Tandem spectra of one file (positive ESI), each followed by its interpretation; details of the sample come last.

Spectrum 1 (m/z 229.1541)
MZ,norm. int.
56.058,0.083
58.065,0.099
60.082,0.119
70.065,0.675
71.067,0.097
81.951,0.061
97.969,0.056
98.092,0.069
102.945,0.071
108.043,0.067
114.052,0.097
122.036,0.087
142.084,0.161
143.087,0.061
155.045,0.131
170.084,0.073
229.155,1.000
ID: Likely formula C11H20N2O3 ([M+H]+, ion C11H21N2O3+). Observed at 2.4 min.
Assigned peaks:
229.155 = C11H21N2O3+ (precursor)
122.036 = C7H6O2+•
108.043 = C6H6NO+
70.065 = C4H8N+
60.082 = C3H10N+
58.065 = C3H8N+

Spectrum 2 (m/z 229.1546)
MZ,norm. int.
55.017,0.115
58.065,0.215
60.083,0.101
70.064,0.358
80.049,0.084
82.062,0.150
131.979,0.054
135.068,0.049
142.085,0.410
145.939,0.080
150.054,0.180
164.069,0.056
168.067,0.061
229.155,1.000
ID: Ion formula C11H21N2O3+; adduct and structure open. A better scan would help confirm this. Observed at 2.4 min.
Assigned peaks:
229.155 = C11H21N2O3+ (precursor)
142.085 = C7H12NO2+ loss of C4H9NO
135.068 = C8H9NO+•
80.049 = C5H6N+
70.064 = C4H8N+
58.065 = C3H8N+
55.017 = C3H3O+

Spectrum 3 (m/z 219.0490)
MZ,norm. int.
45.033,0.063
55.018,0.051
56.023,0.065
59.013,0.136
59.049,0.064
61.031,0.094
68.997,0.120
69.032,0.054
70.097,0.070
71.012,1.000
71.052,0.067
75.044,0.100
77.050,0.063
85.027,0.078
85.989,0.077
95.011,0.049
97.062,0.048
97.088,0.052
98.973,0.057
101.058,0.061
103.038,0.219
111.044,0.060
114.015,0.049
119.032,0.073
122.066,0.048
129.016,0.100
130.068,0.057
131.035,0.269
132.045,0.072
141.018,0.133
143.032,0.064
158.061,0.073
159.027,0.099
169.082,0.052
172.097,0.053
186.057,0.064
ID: Ion formula probably C8H11O7+. Observed at 2.4 min.
Assigned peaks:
159.027 = C6H7O5+ loss of C2H4O2
141.018 = C6H5O4+ loss of C2H6O3
111.044 = C6H7O2+
103.038 = C4H7O3+
101.058 = C5H9O2+
85.027 = C4H5O2+
75.044 = C3H7O2+
71.012 = C3H3O2+
68.997 = C3HO2+
59.049 = C3H7O+
59.013 = C2H3O2+
55.018 = C3H3O+
45.033 = C2H5O+
Possible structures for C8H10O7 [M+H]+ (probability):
3-acetyloxycarbonylpentanedioic acid, CC(=O)OC(=O)C(CC(=O)O)CC(=O)O (0.10)
CC(=O)OCC1OC2OC(=O)C1(O)C2O (in silico) (0.03)
not listed (0.87)

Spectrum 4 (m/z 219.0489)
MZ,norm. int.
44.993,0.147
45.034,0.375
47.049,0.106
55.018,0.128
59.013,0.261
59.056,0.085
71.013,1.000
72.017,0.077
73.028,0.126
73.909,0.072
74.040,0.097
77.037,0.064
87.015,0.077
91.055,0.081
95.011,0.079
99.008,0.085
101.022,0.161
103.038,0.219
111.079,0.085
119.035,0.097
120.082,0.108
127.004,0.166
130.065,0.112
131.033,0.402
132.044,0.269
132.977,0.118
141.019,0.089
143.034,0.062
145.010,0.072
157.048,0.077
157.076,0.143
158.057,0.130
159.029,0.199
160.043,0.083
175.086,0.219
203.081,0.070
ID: Neutral losses: C2H4O2 to 159.029. Ranked ion formulas (unconfirmed): C8H11O7+ (69% of fragment height). If right, neutral C8H10O7, [M+H]+. If C8H11O7+: assigned ions: 159.029 C6H7O5+, 157.048 C7H9O4+, 143.034 C6H7O4+, 132.977 C3HO6+, 131.033 C5H7O4+, 119.035 C4H7O4+, 103.038 C4H7O3+, 101.022 C4H5O3+, 99.008 C4H3O3+, 95.011 C5H3O2+, 73.028 C3H5O2+, 71.013 C3H3O2+, 59.013 C2H3O2+, 55.018 C3H3O+, 47.049 C2H7O+, 45.034 C2H5O+. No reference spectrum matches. Observed at 2.4 min.

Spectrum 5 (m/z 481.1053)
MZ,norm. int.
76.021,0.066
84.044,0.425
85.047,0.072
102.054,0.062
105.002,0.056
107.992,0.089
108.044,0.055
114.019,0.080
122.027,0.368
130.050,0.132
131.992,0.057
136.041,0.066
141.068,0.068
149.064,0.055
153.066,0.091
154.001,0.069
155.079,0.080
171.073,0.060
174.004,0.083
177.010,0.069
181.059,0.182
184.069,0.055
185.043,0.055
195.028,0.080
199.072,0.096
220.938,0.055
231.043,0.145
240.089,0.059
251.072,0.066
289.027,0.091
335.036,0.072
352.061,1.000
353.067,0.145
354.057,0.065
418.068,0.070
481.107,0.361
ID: By mass alone: 114.019 C4H4NO3+, 102.054 C4H8NO2+, 84.044 C4H6NO+. No confident formula. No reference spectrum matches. Observed at 2.5 min.

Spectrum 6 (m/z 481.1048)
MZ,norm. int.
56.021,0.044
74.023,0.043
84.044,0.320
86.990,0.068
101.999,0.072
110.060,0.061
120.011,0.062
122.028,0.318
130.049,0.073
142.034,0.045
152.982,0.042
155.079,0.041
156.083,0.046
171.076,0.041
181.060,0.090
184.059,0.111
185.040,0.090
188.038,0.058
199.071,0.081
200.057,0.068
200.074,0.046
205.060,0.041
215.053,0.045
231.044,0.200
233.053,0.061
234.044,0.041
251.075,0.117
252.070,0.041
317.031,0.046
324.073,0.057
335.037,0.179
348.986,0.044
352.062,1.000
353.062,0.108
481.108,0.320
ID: Neutral losses: C5H7NO3 to 352.062. By mass alone: 84.044 C4H6NO+. No confident formula. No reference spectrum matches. Observed at 2.5 min.

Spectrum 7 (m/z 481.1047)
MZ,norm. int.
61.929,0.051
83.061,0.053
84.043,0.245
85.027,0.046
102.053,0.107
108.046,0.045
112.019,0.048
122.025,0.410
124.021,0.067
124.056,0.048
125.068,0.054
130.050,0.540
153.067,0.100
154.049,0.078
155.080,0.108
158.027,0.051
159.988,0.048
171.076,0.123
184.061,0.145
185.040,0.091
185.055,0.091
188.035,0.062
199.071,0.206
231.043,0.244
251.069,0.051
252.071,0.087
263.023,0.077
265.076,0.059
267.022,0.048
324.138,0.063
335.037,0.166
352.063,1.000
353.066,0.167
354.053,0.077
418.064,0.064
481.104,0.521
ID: Neutral losses: C5H7NO3 to 352.063. By mass alone: 130.050 C5H8NO3+, 83.061 C4H7N2+. No confident formula. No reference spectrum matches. Observed at 2.5 min.

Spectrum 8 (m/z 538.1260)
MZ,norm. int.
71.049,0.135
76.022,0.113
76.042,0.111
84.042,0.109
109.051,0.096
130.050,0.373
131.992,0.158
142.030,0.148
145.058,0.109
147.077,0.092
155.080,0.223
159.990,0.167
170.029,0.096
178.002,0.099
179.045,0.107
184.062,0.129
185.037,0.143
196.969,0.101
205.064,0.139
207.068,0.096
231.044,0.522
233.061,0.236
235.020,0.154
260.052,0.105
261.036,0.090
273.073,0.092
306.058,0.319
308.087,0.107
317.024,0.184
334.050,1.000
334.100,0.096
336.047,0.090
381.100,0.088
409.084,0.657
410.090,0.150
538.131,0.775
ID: Neutral losses: C5H7NO3 to 409.084. By mass alone: 130.050 C5H8NO3+. No confident formula. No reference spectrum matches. Observed at 2.7 min.

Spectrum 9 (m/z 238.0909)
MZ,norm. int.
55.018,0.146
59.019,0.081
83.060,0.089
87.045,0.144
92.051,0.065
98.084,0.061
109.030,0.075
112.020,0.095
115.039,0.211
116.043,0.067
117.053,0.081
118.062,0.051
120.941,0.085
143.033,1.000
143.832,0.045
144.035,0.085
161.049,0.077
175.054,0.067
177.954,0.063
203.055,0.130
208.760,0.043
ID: Likely formula C8H12O7 ([M+NH4]+, ion C8H16NO7+). A better scan would help confirm this. Observed at 2.7 min.
Assigned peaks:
203.055 = C8H11O6+ loss of H2O + NH3
143.033 = C6H7O4+ loss of C2H9NO3
115.039 = C5H7O3+
87.045 = C4H7O2+
55.018 = C3H3O+

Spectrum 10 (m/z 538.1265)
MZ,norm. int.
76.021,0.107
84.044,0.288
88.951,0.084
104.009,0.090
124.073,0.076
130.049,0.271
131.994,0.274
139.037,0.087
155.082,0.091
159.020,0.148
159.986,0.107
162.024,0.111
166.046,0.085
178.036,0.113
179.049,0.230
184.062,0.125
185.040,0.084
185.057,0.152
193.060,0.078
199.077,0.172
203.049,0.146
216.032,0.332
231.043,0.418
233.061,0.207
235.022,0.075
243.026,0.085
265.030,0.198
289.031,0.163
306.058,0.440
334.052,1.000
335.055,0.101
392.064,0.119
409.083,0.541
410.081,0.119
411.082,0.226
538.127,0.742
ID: Neutral losses: C5H7NO3 to 409.083. By mass alone: 130.049 C5H8NO3+, 84.044 C4H6NO+. No confident formula. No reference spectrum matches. Observed at 2.7 min.

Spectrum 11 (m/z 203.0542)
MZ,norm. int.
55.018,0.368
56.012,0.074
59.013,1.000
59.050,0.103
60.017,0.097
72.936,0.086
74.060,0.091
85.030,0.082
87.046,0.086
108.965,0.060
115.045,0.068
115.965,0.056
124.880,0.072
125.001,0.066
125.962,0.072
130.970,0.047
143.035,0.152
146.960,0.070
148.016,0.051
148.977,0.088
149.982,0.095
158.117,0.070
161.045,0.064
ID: Likely formula C8H10O6 ([M+H]+, ion C8H11O6+). Observed at 2.8 min.
Assigned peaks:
161.045 = C6H9O5+ loss of C2H2O
59.050 = C3H7O+
59.013 = C2H3O2+
55.018 = C3H3O+

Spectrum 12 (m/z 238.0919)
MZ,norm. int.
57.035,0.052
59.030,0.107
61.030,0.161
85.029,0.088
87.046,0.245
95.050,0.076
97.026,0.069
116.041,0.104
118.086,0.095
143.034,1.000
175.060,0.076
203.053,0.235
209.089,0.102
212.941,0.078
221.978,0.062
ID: Likely formula C8H12O7 ([M+NH4]+, ion C8H16NO7+). A better scan would help confirm this. Observed at 2.8 min.
Assigned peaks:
203.053 = C8H11O6+ loss of H2O + NH3
175.060 = C7H11O5+ loss of CH5NO2
143.034 = C6H7O4+ loss of C2H9NO3
95.050 = C6H7O+
85.029 = C4H5O2+
57.035 = C3H5O+

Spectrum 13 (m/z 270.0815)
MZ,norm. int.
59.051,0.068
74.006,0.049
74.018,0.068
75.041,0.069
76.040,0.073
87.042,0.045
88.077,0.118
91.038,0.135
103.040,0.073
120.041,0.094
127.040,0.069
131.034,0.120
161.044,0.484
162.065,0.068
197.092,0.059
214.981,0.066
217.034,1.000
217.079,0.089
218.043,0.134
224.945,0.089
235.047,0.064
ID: Likely formula C8H12O9 ([M+NH4]+, ion C8H16NO9+). Observed at 2.8 min.
Assigned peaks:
218.043 = C8H10O7+•
217.034 = C8H9O7+ loss of 2 H2O + NH3
161.044 = C6H9O5+
131.034 = C5H7O4+
103.040 = C4H7O3+
91.038 = C3H7O3+

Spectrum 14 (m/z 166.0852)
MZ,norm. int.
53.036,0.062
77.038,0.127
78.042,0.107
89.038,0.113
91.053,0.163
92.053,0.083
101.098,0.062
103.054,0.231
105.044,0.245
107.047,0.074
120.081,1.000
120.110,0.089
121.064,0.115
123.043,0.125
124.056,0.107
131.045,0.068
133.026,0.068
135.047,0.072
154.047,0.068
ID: Likely formula C9H11NO2 ([M+H]+, ion C9H12NO2+). Observed at 2.8 min.
Assigned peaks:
123.043 = C7H7O2+ loss of C2H5N
121.064 = C8H9O+ loss of CH3NO
120.081 = C8H10N+ loss of CH2O2
103.054 = C8H7+ loss of CH5NO2
91.053 = C7H7+ loss of C2H5NO2
89.038 = C7H5+ loss of C2H7NO2
77.038 = C6H5+ loss of C3H7NO2

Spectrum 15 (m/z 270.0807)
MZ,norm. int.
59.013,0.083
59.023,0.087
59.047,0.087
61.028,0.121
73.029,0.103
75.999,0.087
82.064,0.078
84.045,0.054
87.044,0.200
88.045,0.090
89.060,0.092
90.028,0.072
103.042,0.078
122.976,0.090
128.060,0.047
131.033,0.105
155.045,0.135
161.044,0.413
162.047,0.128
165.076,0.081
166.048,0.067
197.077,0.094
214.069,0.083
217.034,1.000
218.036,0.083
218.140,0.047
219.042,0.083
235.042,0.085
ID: Likely formula C8H12O9 ([M+NH4]+, ion C8H16NO9+). Observed at 2.8 min.
Assigned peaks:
235.042 = C8H11O8+ loss of H2O + NH3
217.034 = C8H9O7+ loss of 2 H2O + NH3
165.076 = C6H13O5+
161.044 = C6H9O5+
131.033 = C5H7O4+
89.060 = C4H9O2+
87.044 = C4H7O2+
73.029 = C3H5O2+
61.028 = C2H5O2+
59.013 = C2H3O2+

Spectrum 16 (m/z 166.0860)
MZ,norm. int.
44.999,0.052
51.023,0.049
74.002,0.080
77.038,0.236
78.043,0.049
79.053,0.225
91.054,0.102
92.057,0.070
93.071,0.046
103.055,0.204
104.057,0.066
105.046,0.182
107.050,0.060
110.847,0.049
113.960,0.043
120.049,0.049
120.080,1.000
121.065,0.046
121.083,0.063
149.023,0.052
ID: Likely Phenylalanine, NC(Cc1ccccc1)C(=O)O (C9H11NO2, [M+H]+). Class: Carboxylic acids and derivatives. Observed at 2.8 min.
Assigned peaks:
121.065 = C8H9O+ loss of CH3NO
120.080 = C8H10N+ phenylalanine immonium
91.054 = C7H7+ benzyl/tropylium
79.053 = C6H7+ loss of C3H5NO2
77.038 = C6H5+ phenyl
51.023 = C4H3+
Possible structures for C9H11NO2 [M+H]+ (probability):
Phenylalanine, NC(Cc1ccccc1)C(=O)O (0.89)
not listed (0.11)

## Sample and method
Organism or sample type: Nepenthes x ventrata
Instrument: Bruker Daltonics maXis series
Time: 72 h
Material: leaf blade
Method: concentrated injection, positive mode
Treatment: untreated (no prey)
Extract: polar (methanol buffer)
Project: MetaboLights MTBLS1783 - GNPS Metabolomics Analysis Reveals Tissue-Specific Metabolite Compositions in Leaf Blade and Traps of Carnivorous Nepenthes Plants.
